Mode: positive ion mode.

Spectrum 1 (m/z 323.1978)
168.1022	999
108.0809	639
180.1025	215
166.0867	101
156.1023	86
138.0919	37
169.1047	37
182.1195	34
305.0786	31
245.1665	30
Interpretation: Ion formula probably C17H27N2O4+. Retention time: 3.4 min.

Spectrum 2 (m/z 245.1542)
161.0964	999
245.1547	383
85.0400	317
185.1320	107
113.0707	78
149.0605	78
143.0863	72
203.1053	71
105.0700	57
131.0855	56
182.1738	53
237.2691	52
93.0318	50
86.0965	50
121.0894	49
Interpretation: Ion formula probably C16H21O2+. Retention time: 3.3 min.

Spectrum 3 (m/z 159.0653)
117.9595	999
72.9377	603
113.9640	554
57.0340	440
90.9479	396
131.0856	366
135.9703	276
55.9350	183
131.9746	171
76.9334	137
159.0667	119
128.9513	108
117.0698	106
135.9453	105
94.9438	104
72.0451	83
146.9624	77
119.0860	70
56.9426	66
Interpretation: Ion formula probably C7H11O4+. A better scan would help confirm this. Some main peaks are unassigned, so the spectrum may be mixed. Retention time: 3.4 min.

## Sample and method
Species: Rattus norvegicus
Mass spectrometer: Q Exactive
Preparation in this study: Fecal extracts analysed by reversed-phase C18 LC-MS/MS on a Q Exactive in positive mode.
Run details: material: feces; setting: chronic disruption of rhythms; treatment: prebiotic diet
Study: ONR Primary - Rat - fecal
